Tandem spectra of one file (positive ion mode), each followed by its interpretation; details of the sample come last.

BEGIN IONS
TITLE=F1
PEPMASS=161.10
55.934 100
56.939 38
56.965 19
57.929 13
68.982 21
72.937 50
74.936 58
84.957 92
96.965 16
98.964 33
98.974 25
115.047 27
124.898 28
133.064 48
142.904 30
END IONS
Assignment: Likely inorganic or metal-containing ion. RT 208 s.

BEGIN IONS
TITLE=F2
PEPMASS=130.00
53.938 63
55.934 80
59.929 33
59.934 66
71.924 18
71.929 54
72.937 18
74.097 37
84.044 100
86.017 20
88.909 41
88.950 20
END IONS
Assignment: Likely inorganic or metal-containing ion. A better scan would help confirm this. RT 209 s.

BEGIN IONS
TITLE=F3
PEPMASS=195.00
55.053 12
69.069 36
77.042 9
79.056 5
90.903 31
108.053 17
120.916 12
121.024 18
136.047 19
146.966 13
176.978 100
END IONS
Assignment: Likely inorganic or metal-containing ion. A better scan would help confirm this. RT 209 s.

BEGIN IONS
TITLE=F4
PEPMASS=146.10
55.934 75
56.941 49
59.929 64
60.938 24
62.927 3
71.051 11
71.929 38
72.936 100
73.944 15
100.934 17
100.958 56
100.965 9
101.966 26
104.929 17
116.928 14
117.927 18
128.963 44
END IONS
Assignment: Likely inorganic or metal-containing ion. RT 208 s.

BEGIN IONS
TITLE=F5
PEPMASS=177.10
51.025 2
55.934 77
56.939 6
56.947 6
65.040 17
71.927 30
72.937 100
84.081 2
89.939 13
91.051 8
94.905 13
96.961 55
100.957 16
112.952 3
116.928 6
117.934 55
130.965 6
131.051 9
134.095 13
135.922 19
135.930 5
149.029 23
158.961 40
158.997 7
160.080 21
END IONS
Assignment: Likely inorganic or metal-containing ion. RT 208 s.

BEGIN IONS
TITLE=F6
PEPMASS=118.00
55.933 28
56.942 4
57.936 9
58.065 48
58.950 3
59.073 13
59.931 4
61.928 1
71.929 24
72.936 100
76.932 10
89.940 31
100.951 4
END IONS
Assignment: Likely inorganic or metal-containing ion. RT 208 s.

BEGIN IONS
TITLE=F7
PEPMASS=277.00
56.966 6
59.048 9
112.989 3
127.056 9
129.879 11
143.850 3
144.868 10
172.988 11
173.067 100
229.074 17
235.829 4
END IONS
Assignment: Likely inorganic or metal-containing ion. A better scan would help confirm this. RT 208 s.

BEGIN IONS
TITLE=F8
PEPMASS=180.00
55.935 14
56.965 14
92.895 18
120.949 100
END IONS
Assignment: Likely inorganic or metal-containing ion. A better scan would help confirm this. RT 209 s.

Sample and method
Organism: Mus musculus
Acquired on: ABI Sciex 5600 TripleTOF
Genotype: wild type
Treatment: untreated control
Material: serum
Sample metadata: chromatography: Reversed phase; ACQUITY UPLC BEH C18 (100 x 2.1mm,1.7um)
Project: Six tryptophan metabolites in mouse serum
